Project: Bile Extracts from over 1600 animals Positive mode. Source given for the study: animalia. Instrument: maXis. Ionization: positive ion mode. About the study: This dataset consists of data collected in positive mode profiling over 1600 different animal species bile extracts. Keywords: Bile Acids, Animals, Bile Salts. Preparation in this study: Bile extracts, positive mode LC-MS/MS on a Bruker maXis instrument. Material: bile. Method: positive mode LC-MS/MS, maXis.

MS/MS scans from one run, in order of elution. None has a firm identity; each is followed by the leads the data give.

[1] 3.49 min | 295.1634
119.0431 : 12% <C3H7N2O3+>;
136.0742 : 100% <C8H10NO+>;
137.0781 : 11%;
160.0686 : 7%;
162.0388 : 6%;
217.1349 : 8%;
219.0761 : 6%;
220.0752 : 8%;
221.0732 : 6%;
235.1150 : 8%
-> Ion formula probably C15H23N2O4+. Likely class: Carboxylic acids and derivatives. (p = 0.62)

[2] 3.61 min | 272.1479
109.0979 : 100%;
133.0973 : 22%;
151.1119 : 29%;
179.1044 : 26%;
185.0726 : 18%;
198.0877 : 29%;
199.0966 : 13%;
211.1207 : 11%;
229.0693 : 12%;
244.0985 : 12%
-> Ion formula probably C13H22NO5+. A better scan would help confirm this. Some main peaks are unassigned, so the spectrum may be mixed.

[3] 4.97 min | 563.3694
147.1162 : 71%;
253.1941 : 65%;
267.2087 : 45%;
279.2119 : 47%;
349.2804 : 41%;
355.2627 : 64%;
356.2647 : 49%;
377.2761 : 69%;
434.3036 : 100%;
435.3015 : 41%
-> Small ions: 147.1162 C11H15+. No confident formula. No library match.

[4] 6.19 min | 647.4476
207.0988 : 70%;
208.1019 : 8%;
247.1289 : 8% <C13H20NaO3+>;
317.2065 : 28%;
318.2111 : 9%;
335.2166 : 20%;
349.2331 : 37%;
350.2381 : 30%;
351.2485 : 100%;
352.2510 : 18%
-> Ion formula probably C36H64NaO8+. This spectrum alone may not be enough to confirm it. (p = 0.61)

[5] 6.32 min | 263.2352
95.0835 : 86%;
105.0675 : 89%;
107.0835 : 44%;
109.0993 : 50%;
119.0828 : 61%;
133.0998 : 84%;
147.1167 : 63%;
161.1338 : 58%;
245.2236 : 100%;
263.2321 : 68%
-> Neutral losses: H2O to 245.2236. Small ions: 147.1167 C11H15+. No confident formula. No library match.

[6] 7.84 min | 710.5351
184.0730 : 11% <C12H10NO+>;
201.1611 : 17% <C15H21+>;
215.1763 : 18% <C16H23+>;
229.1595 : 13% <C16H21O+>;
321.2563 : 21% <C24H33+>;
337.2482 : 11% <C24H33O+>;
339.2653 : 42% <C24H35O+>;
412.2811 : 18% <C26H38NO3+>;
414.2992 : 100% <C26H40NO3+>;
415.3029 : 31%
-> [M+H]+ of C44H71NO6; a weak lead is CCC=CCC=CCC=CCCCCCCCC(=O)OC1CCC2(C)C(CCC3C2CC(O)C2(C)C(C(C)CCC(=O)NCC(=O)O)CCC32)C1 or something close to it. (p = 0.57).
Ranked candidates for C44H71NO6 [M+H]+: CCC=CCC=CCC=CCCCCCCCC(=O)OC1CCC2(C)C(CCC3C2CC(O)C2(C)C(C(C)CCC(=O)NCC(=O)O)CCC32)C1 (0.57); not listed (0.43)

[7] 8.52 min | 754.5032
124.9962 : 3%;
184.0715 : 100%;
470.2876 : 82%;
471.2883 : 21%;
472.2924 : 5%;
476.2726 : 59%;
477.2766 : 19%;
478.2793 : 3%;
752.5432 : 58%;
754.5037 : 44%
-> Ranked ion formulas (unconfirmed): C48H68NO6+ (score 0.16, explains 68%); C41H73NO9P+ (score 0.11, explains 75%). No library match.

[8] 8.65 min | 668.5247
158.0800 : 26% <C7H12NO3+>;
175.1476 : 23% <C13H19+>;
201.1621 : 72% <C15H21+>;
215.1761 : 55%;
252.1585 : 17% <C14H22NO3+>;
321.2562 : 40% <C24H33+>;
339.2672 : 88% <C24H35O+>;
340.2700 : 20%;
414.2994 : 100% <C26H40NO3+>;
415.3089 : 25%
-> Ion formula probably C42H70NO5+. This ion alone may not settle the call. (p = 0.68)

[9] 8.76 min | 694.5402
149.1316 : 15% <C11H17+>;
158.0804 : 17% <C7H12NO3+>;
201.1624 : 30% <C15H21+>;
215.1791 : 30% <C16H23+>;
252.1552 : 15%;
321.2541 : 29% <C24H33+>;
339.2653 : 39% <C24H35O+>;
414.2985 : 100% <C26H40NO3+>;
415.2914 : 28%;
692.3428 : 35%
-> Ion formula probably C44H72NO5+. This ion alone may not settle the call. (p = 0.78)

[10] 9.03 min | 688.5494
161.1327 : 12% <C12H17+>;
201.1624 : 14% <C15H21+>;
211.1476 : 16% <C16H19+>;
229.1535 : 14%;
278.1783 : 12%;
321.2571 : 25% <C24H33+>;
339.2677 : 39% <C24H35O+>;
414.2987 : 100% <C26H40NO3+>;
415.2614 : 12%;
415.3007 : 39%
-> [M+H]+ of C42H73NO6; a weak lead is CCCCCCCCCCCCCCCC(=O)OC1CCC2(C)C(CCC3C2CC(O)C2(C)C(C(C)CCC(=O)NCC(=O)O)CCC32)C1 or something close to it. Likely class: Steroids and steroid derivatives. (p = 0.57).
Ranked candidates for C42H73NO6 [M+H]+: CCCCCCCCCCCCCCCC(=O)OC1CCC2(C)C(CCC3C2CC(O)C2(C)C(C(C)CCC(=O)NCC(=O)O)CCC32)C1 (0.57); CCCCCCCCCCCCCCCC(=O)OC1CC2C(CCC3CC(O)CCC32C)C2CCC(C(C)CCC(=O)NCC(=O)O)C12C (in silico) (0.03); not listed (0.40)

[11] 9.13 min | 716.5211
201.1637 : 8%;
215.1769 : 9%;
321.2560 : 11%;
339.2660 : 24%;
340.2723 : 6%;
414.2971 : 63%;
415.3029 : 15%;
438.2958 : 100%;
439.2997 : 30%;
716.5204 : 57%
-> Ranked ion formulas (unconfirmed): C39H75NO8P+ (score 0.52, explains 94%); C46H70NO5+ (score 0.13, explains 91%). The first would be C39H74NO8P as [M+H]+. Assuming C39H75NO8P+: assigned ions: 438.2958 C21H45NO6P+, 414.2971 C19H45NO6P+, 215.1769 C16H23+, 201.1637 C15H21+. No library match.

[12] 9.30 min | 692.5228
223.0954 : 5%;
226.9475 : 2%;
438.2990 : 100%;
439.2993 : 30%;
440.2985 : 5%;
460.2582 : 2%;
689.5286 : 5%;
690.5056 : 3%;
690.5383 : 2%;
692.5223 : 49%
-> Ranked ion formulas (unconfirmed): C37H75NO8P+ (score 0.38, explains 73%). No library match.

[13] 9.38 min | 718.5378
438.2974 : 100% <C21H45NO6P+>;
439.2984 : 28%;
440.3013 : 4%;
460.2716 : 4%;
461.2923 : 4%;
715.5114 : 4%;
716.5231 : 2%;
718.5396 : 69% <C39H77NO8P+ (precursor)>
-> Ion formula probably C39H77NO8P+. A better scan would help confirm this. (p = 0.68)

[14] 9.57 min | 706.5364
184.0710 : 13% <C5H15NO4P+>;
226.9562 : 4%;
438.1976 : 9%;
438.2954 : 100% <C21H45NO6P+>;
439.3015 : 27%;
461.2413 : 4%;
461.2974 : 6% <C24H46O6P+>;
574.4677 : 5%;
703.5012 : 8%;
706.5400 : 45% <C38H77NO8P+ (precursor)>
-> Tentatively the lipid PC 30:0 (C38H76NO8P, [M+H]+). (p = 0.61)

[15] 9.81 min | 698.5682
177.1246 : 14%;
203.1760 : 12%;
213.1621 : 13% <C16H21+>;
323.2705 : 73% <C24H35+>;
341.2826 : 88% <C24H37O+>;
342.2878 : 24%;
416.3148 : 100% <C26H42NO3+>;
417.3184 : 30%;
438.3022 : 12%;
439.2993 : 18%
-> [M+H]+ of C44H75NO5; a weak lead is CCCCCCCCC=CCCCCCCCC(=O)OC1CCC2(C)C(CCC3C2CCC2(C)C(C(C)CCC(=O)NCC(=O)O)CCC32)C1 or something close to it. Likely class: Steroids and steroid derivatives. (p = 0.61).
Ranked candidates for C44H75NO5 [M+H]+: CCCCCCCCC=CCCCCCCCC(=O)OC1CCC2(C)C(CCC3C2CCC2(C)C(C(C)CCC(=O)NCC(=O)O)CCC32)C1 (0.61); not listed (0.39)

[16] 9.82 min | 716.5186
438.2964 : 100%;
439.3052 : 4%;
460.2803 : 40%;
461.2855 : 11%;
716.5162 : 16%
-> Ranked ion formulas (unconfirmed): C39H75NO8P+ (score 0.25, explains 91%). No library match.

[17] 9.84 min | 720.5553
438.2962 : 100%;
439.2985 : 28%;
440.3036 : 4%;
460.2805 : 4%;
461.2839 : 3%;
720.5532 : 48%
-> [M+Na]+ of C44H75NO5; a weak lead is CCCCCCCCC=CCCCCCCCC(=O)OC1CCC2(C)C(CCC3C2CCC2(C)C(C(C)CCC(=O)NCC(=O)O)CCC32)C1 or something close to it. Likely class: Steroids and steroid derivatives. This ion alone may not settle the call. (p = 0.57)

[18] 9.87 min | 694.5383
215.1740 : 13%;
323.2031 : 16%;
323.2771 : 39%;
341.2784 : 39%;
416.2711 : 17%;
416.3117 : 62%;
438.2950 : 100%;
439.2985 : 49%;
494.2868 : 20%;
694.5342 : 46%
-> No confident formula. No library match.

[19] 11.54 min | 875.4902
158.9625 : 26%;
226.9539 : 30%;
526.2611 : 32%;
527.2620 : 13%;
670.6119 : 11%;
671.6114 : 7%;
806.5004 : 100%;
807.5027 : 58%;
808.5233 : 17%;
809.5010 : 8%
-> Ion formula probably C48H78KNaO8P+. This ion alone may not settle the call.
